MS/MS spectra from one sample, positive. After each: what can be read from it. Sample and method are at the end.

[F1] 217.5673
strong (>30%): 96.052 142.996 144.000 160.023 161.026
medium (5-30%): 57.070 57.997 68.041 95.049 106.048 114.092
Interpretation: Unknown. RT 6.2 min. Collision energy 30.

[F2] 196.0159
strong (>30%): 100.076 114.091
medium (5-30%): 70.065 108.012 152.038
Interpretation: No confident match or formula. The spectrum may be mixed. RT 6.3 min. Collision energy 30.

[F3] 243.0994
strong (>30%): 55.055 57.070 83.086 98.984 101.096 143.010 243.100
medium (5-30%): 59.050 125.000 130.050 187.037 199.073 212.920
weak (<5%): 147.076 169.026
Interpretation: [M+H]+ of C8H19O6P, probably 2-butoxyethyl 2-hydroxyethyl hydrogen phosphate, CCCCOCCOP(=O)(O)OCCO. (p = 0.70). RT 5.8 min. Collision energy 30.
Assigned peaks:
- m/z 243.100 C8H20O6P+ (precursor)
- m/z 199.073 C6H16O5P+ loss of C2H4O
- m/z 187.037 C4H12O6P+ from *OCCOP(=O)(O)OCCO
- m/z 143.010 C2H8O5P+
- m/z 125.000 C2H6O4P+
- m/z 101.096 C6H13O+ from *CCOCCCC
- m/z 98.984 H4O4P+
- m/z 83.086 C6H11+
- m/z 59.050 C3H7O+
- m/z 57.070 C4H9+ from *CCCC
- m/z 55.055 C4H7+
Candidates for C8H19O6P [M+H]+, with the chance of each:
- 2-butoxyethyl 2-hydroxyethyl hydrogen phosphate, CCCCOCCOP(=O)(O)OCCO, p=0.70
- 2-(2-butoxyethoxy)ethyl dihydrogen phosphate, CCCCOCCOCCOP(=O)(O)O, p=0.05
- something else, p=0.25

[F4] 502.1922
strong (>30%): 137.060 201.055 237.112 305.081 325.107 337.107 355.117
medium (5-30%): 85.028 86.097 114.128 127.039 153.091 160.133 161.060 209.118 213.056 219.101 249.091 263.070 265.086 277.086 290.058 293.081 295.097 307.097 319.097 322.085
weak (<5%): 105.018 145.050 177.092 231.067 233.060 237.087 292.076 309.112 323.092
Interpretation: C22H32NO12+; most likely C22H28O12 as [M+NH4]+. No structure assigned. This ion alone may not settle the call. (p = 0.87). RT 6.1 min. Collision energy 30.
Assigned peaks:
- m/z 355.117 C20H19O6+
- m/z 337.107 C20H17O5+
- m/z 325.107 C19H17O5+
- m/z 307.097 C19H15O4+
- m/z 265.086 C17H13O3+
- m/z 263.070 C17H11O3+
- m/z 249.091 C17H13O2+
- m/z 237.112 C13H17O4+
- m/z 233.060 C16H9O2+
- m/z 219.101 C13H15O3+
- m/z 213.056 C13H9O3+
- m/z 209.118 C12H17O3+
- m/z 201.055 C12H9O3+
- m/z 177.092 C11H13O2+
- m/z 161.060 C10H9O2+
- m/z 160.133 C8H18NO2+
- m/z 153.091 C9H13O2+
- m/z 137.060 C8H9O2+
- m/z 127.039 C6H7O3+
- m/z 85.028 C4H5O2+

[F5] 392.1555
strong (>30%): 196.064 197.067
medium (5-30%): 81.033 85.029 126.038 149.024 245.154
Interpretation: By mass alone: 85.029 C4H5O2+, 81.033 C5H5O+. RT 6.6 min. Collision energy 30.

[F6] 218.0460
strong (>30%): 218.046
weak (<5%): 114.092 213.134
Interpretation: Likely MES, O=S(=O)(O)CCN1CCOCC1 or a close isomer (C6H13NO4S, [M+Na]+). This scan alone may not settle the call. (p = 0.73). RT 6.4 min. Collision energy 30.
Assigned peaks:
- m/z 218.046 C6H13NNaO4S+ (precursor)
- m/z 114.092 C6H12NO+
Candidates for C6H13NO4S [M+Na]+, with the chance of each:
- MES, O=S(=O)(O)CCN1CCOCC1, p=0.16
- something else, p=0.84

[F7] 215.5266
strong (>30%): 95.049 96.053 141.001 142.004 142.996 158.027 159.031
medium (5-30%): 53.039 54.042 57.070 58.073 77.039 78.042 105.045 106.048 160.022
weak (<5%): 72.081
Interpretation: Not annotated. The spectrum may be mixed. RT 5.6 min. Collision energy 30.

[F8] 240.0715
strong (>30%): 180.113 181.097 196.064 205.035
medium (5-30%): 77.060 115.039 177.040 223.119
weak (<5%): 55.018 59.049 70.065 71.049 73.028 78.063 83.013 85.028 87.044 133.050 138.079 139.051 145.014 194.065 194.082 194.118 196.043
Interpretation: C7H14NO8+; most likely C7H10O8 as [M+NH4]+. No structure assigned. RT 6.7 min. Collision energy 30.

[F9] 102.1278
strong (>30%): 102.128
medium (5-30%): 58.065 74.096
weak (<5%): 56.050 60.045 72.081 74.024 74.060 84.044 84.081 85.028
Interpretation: [M+H]+ of C6H15N; best candidate, uncertain: Triethylamine, CCN(CC)CC. (p = 0.52). RT 6.1 min. Collision energy 30.
Assigned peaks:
- m/z 102.128 C6H16N+ (precursor)
- m/z 74.096 C4H12N+ loss of C2H4
- m/z 72.081 C4H10N+ loss of C2H6
- m/z 58.065 C3H8N+ loss of C3H8
Candidates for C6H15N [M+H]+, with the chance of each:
- Triethylamine, CCN(CC)CC, p=0.52
- something else, p=0.48

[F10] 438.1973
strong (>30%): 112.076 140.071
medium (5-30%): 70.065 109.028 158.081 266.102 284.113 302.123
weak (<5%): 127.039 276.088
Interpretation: C18H32NO11+; most likely C18H31NO11 as [M+H]+. No structure assigned. (p = 0.83). RT 6.6 min. Collision energy 30.
Assigned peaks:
- m/z 302.123 C13H20NO7+
- m/z 158.081 C7H12NO3+
- m/z 140.071 C7H10NO2+
- m/z 127.039 C6H7O3+
- m/z 112.076 C6H10NO+
- m/z 109.028 C6H5O2+
- m/z 70.065 C4H8N+

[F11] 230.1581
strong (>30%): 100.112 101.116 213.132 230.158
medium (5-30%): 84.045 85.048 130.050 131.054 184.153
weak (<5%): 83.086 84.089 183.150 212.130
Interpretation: Ion formula C11H21N2O3+; adduct and structure open. What was isolated is the M+1 isotope of that ion. RT 6.7 min. Collision energy 30.

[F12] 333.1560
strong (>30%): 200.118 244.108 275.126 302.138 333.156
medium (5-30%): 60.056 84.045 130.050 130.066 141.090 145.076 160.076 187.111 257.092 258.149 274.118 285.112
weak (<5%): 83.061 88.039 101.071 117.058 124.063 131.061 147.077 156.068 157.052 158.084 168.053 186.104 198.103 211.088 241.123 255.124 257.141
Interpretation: Best ion formula, uncertain: C16H21N4O4+. This ion alone may not settle the call. (p = 0.80). RT 6.1 min. Collision energy 30.
Assigned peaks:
- m/z 333.156 C16H21N4O4+ (precursor)
- m/z 302.138 C15H18N4O3+•
- m/z 275.126 C14H17N3O3+•
- m/z 274.118 C14H16N3O3+ loss of C2H5NO
- m/z 257.092 C14H13N2O3+ loss of C2H8N2O
- m/z 244.108 C13H14N3O2+ loss of C3H7NO2
- m/z 200.118 C12H14N3+
- m/z 160.076 C10H10NO+
- m/z 145.076 C9H9N2+
- m/z 130.066 C9H8N+
- m/z 130.050 C5H8NO3+
- m/z 84.045 C4H6NO+

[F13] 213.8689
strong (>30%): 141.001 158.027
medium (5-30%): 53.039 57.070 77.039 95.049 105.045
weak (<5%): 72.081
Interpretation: Not annotated. The spectrum may be mixed. RT 6.3 min. Collision energy 30.

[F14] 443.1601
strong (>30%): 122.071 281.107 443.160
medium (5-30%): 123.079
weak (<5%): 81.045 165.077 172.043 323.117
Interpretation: Best ion formula, uncertain: C18H27N4O7S+. (p = 0.67). RT 6.5 min. Collision energy 30.
Assigned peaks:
- m/z 443.160 C18H27N4O7S+ (precursor)
- m/z 281.107 C12H17N4O2S+
- m/z 123.079 C6H9N3+•
- m/z 122.071 C6H8N3+
Candidates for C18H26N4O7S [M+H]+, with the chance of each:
- Cc1ncc(Cn2c(C)c(CCOC3OC(CO)C(O)C(O)C3O)sc2=O)c(N)n1 (in silico), p=0.17
- something else, p=0.83

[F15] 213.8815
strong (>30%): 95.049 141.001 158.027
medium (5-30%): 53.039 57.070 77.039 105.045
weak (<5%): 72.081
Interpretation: No confident match or formula. RT 6.2 min. Collision energy 30.

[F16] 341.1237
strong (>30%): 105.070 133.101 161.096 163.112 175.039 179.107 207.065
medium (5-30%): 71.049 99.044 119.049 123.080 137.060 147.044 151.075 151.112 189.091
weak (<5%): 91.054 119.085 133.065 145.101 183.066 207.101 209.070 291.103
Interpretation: Best ion formula, uncertain: C16H21O8+. (p = 0.65). RT 6.6 min. Collision energy 30.
Assigned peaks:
- m/z 207.065 C11H11O4+
- m/z 189.091 C12H13O2+
- m/z 179.107 C11H15O2+
- m/z 175.039 C10H7O3+
- m/z 163.112 C11H15O+
- m/z 161.096 C11H13O+
- m/z 151.112 C10H15O+
- m/z 151.075 C9H11O2+
- m/z 147.044 C9H7O2+
- m/z 137.060 C8H9O2+
- m/z 133.101 C10H13+
- m/z 133.065 C9H9O+
- m/z 123.080 C8H11O+
- m/z 119.085 C9H11+
- m/z 119.049 C8H7O+
- m/z 105.070 C8H9+
- m/z 99.044 C5H7O2+
- m/z 71.049 C4H7O+

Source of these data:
Source: Arabidopsis thaliana
Mass spectrometer: Thermo Q Exactive HF hybrid Orbitrap
Material: plant tissue
Method: HILIC amide, positive mode
Data set: Arabidopsis Nit1 knockout metabolomics
Repository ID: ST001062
